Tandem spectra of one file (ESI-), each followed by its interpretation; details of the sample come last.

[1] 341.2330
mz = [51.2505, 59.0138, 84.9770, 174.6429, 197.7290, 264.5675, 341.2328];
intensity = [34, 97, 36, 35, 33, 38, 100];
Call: Best ion formula, uncertain: C19H33O5-. This scan alone may not settle the call. The spectrum may be mixed. Retention time: 9.2 min. Energy setting: 30.

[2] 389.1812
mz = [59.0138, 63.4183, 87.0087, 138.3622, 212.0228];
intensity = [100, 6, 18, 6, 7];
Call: The ion is C18H29O9-. (p = 0.92) The spectrum may be mixed. Retention time: 9.3 min. Energy setting: 30.
Peak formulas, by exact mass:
m/z 59.0138 C2H3O2-
m/z 87.0087 C3H3O3-

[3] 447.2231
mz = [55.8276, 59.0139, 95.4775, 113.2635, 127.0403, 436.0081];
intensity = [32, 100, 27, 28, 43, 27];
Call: Best ion formula, uncertain: C21H35O10-. (p = 0.89). Retention time: 9.3 min. Energy setting: 30.
Peak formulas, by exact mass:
m/z 59.0139 C2H3O2-
m/z 127.0403 C6H7O3-

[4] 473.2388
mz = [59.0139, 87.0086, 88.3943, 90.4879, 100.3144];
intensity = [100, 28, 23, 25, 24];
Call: Best ion formula, uncertain: C23H37O10-. This scan alone may not settle the call. (p = 0.71) The spectrum may be mixed. Retention time: 9.3 min. Energy setting: 30.
Peak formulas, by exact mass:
m/z 59.0139 C2H3O2-
m/z 87.0086 C3H3O3-

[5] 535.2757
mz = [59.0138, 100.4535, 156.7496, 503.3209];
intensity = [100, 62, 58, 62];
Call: Best ion formula, uncertain: C25H43O12-. This ion alone may not settle the call. Much of the strong signal is not assigned to this ion. The spectrum may be mixed. Retention time: 9.3 min. Energy setting: 30.

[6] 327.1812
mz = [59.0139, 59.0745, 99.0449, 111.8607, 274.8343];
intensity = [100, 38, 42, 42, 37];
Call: Best ion formula, uncertain: C17H27O6-. (p = 0.75) The spectrum may be mixed. Retention time: 9.3 min. Energy setting: 30.
Peak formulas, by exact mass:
m/z 59.0139 C2H3O2-
m/z 99.0449 C5H7O2-

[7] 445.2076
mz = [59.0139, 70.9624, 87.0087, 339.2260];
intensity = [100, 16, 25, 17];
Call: The ion is C21H33O10-. This scan alone may not settle the call. (p = 0.97) The spectrum may be mixed. Retention time: 9.3 min. Energy setting: 30.
Peak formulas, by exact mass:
m/z 59.0139 C2H3O2-
m/z 87.0087 C3H3O3-

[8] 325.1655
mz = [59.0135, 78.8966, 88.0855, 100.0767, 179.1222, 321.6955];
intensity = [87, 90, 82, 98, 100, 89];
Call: Best ion formula, uncertain: C17H25O6-. This ion alone may not settle the call. The spectrum may be mixed. Retention time: 9.3 min. Energy setting: 30.

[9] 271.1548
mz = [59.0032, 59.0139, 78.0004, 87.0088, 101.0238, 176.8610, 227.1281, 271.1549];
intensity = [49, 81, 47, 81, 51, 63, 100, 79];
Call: Best ion formula, uncertain: C14H23O5-. (p = 0.67) The spectrum may be mixed. Retention time: 9.3 min. Energy setting: 30.
Peak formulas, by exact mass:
m/z 59.0139 C2H3O2-
m/z 87.0088 C3H3O3-
m/z 101.0238 C4H5O3-
m/z 227.1281 C12H19O4- (C2H4O lost)
m/z 271.1549 C14H23O5- precursor

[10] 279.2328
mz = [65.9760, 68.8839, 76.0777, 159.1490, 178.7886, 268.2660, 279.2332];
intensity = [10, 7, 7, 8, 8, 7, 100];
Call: Best ion formula, uncertain: C18H31O2-. This scan alone may not settle the call. Retention time: 9.3 min. Energy setting: 30.

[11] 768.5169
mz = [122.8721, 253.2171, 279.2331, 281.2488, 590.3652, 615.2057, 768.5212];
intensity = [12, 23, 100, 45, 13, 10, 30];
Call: A weak lead: PS O-36:4, C42H76NO9P, [M-H]-. This scan alone may not settle the call. (p = 0.67). Retention time: 9.3 min. Energy setting: 30.
Peak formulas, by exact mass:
m/z 253.2171 C16H29O2-
m/z 279.2331 C18H31O2-
m/z 281.2488 C18H33O2-
m/z 768.5212 C42H75NO9P- precursor

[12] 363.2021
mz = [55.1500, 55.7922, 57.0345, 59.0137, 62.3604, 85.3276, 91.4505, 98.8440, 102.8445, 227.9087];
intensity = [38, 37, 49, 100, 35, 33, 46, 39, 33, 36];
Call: The ion is C17H31O8-. Much of the strong signal is not assigned to this ion. The spectrum may be mixed. Retention time: 9.3 min. Energy setting: 30.

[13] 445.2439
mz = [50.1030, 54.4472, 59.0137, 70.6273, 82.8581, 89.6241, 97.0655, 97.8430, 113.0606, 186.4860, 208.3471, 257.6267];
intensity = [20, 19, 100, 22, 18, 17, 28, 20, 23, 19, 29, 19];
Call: The ion is C22H37O9-. Much of the strong signal is not assigned to this ion. Retention time: 9.3 min. Energy setting: 30.

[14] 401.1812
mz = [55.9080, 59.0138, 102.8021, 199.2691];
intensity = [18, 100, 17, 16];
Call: The ion is C19H29O9-. This scan alone may not settle the call. (p = 0.90) The spectrum may be mixed. Retention time: 9.3 min. Energy setting: 30.
Peak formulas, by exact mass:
m/z 59.0138 C2H3O2-

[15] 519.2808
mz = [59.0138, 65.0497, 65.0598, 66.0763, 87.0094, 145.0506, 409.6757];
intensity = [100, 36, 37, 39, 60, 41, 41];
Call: Best ion formula, uncertain: C25H43O11-. This ion alone may not settle the call. (p = 0.68). Retention time: 9.3 min. Energy setting: 30.
Peak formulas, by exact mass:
m/z 59.0138 C2H3O2-
m/z 87.0094 C3H3O3-
m/z 145.0506 C6H9O4-

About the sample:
Species: Caenorhabditis elegans
Acquired on: Thermo Orbitrap ID-X Tribrid
Study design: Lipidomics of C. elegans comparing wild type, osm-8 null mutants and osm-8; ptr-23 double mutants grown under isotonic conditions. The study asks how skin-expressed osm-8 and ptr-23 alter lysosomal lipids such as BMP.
Time: day 1 adult
Genotype: osm-8(dr170) mutant
Method: negative mode lipidomics, C18
Material: whole worms (day 1 adults)
Medium: NGM plates with OP50, 51 mM NaCl
Project: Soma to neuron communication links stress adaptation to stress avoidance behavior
